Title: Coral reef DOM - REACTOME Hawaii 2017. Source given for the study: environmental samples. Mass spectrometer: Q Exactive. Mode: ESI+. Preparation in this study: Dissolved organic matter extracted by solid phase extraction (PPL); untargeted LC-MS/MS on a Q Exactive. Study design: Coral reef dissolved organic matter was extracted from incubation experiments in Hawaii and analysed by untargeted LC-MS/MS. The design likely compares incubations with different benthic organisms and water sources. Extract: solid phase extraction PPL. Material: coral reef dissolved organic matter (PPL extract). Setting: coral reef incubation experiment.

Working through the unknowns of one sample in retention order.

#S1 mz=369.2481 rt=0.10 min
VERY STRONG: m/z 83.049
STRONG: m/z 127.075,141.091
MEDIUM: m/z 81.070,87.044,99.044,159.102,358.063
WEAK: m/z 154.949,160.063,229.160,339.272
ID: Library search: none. No formula scored well. Low-mass fragments fit 159.102 C8H15O3+, 141.091 C8H13O2+, 87.044 C4H7O2+, 83.049 C5H7O+, 81.070 C6H9+.

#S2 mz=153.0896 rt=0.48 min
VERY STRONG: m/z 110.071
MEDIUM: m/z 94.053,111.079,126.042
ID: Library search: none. No formula scored well. Low-mass fragments fit 110.071 C5H8N3+. Possible markers: 110.071 (histidine immonium).

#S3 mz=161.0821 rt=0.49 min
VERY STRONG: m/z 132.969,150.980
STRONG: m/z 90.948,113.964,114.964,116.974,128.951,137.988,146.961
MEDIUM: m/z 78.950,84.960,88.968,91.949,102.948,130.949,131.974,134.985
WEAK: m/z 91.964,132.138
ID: Reads as inorganic or metal-containing ion. (p = 0.80)

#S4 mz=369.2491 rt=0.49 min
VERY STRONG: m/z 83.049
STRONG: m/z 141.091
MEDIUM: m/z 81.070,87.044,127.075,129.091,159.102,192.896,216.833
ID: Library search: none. No formula scored well. Low-mass fragments fit 159.102 C8H15O3+, 87.044 C4H7O2+, 83.049 C5H7O+, 81.070 C6H9+.

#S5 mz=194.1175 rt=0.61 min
VERY STRONG: m/z 121.065,149.060,194.118
MEDIUM: m/z 167.070
WEAK: m/z 107.049,151.075
ID: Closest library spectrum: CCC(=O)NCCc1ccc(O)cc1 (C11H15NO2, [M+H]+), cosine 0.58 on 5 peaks; too weak to name it. No formula scored well. Low-mass fragments fit 121.065 C8H9O+.

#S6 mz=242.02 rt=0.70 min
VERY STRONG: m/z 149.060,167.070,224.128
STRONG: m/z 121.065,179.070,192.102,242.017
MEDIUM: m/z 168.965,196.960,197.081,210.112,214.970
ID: Reads as inorganic or metal-containing ion. A better scan would help confirm this. (p = 0.78)

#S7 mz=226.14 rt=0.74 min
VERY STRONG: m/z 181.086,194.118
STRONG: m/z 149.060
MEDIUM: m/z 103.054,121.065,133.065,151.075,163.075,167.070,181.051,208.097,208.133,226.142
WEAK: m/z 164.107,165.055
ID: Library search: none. No formula scored well.

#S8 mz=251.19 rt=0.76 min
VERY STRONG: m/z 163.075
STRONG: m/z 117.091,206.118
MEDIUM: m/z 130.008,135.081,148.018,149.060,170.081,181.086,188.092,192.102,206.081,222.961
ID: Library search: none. No formula scored well.

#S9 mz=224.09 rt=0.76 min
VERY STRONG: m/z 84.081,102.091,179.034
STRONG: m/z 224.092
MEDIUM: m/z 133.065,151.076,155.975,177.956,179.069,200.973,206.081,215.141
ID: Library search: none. No formula scored well. Low-mass fragments fit 102.091 C5H12NO+, 84.081 C5H10N+. Possible markers: 84.081 (lysine or pipecolate immonium).

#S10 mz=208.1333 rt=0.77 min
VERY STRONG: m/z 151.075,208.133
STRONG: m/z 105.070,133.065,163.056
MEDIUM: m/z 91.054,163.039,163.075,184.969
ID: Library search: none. No formula scored well. Low-mass fragments fit 105.070 C8H9+, 91.054 C7H7+.

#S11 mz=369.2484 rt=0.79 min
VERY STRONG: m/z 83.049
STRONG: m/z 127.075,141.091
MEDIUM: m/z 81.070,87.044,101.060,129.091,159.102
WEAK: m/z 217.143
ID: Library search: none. No formula scored well. Low-mass fragments fit 159.102 C8H15O3+, 129.091 C7H13O2+, 127.075 C7H11O2+, 101.060 C5H9O2+, 87.044 C4H7O2+, 83.049 C5H7O+, 81.070 C6H9+.

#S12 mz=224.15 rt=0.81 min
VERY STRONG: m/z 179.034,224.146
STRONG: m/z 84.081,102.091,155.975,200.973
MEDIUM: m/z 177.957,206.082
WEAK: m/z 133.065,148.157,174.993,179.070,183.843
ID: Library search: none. No formula scored well. Low-mass fragments fit 102.091 C5H12NO+.

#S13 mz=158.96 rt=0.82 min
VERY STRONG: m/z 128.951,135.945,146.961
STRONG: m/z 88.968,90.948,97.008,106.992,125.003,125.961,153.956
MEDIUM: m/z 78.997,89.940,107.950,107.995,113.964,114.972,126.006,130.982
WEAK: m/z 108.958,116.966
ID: Reads as inorganic or metal-containing ion. (p = 0.80)

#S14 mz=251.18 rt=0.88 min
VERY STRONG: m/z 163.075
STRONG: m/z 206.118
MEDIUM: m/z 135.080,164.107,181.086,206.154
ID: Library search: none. No formula scored well.

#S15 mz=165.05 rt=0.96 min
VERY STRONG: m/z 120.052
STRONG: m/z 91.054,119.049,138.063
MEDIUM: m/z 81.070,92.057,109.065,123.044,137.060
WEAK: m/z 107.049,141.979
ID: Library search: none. No formula scored well.

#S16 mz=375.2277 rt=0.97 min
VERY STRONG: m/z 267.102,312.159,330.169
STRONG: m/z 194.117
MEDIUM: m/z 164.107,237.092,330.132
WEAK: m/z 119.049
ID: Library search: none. No formula scored well. Low-mass fragments fit 164.107 C10H14NO+.

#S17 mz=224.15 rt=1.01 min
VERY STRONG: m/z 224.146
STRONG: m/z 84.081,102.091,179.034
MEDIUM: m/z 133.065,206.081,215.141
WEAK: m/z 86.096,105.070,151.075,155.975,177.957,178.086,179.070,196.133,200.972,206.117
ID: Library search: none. No formula scored well. Low-mass fragments fit 102.091 C5H12NO+.

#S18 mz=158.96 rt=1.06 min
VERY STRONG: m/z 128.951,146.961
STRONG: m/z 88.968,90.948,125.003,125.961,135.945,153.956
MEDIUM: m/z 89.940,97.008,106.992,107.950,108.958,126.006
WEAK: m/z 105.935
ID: Reads as inorganic or metal-containing ion. (p = 0.80)

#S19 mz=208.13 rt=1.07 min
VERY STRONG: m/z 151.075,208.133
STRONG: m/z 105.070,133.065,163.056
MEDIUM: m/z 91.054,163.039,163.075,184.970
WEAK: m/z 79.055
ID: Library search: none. No formula scored well.

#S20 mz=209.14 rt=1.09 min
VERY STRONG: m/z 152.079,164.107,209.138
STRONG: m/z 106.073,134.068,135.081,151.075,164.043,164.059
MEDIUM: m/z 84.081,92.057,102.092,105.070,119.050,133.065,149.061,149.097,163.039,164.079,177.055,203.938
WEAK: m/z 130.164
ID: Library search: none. No formula scored well. Low-mass fragments fit 164.107 C10H14NO+, 135.081 C9H11O+, 102.092 C5H12NO+, 84.081 C5H10N+. Possible markers: 84.081 (lysine or pipecolate immonium).

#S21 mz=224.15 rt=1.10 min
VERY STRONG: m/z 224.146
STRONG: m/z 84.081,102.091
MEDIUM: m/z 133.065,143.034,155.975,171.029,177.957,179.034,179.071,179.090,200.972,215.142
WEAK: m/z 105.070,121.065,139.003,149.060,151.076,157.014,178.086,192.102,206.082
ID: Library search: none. No formula scored well. Low-mass fragments fit 102.091 C5H12NO+.

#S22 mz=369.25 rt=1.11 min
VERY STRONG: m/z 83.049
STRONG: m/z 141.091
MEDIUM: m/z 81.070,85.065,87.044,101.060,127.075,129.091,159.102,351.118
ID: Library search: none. No formula scored well. Low-mass fragments fit 159.102 C8H15O3+, 129.091 C7H13O2+, 127.075 C7H11O2+, 87.044 C4H7O2+, 85.065 C5H9O+, 83.049 C5H7O+, 81.070 C6H9+.
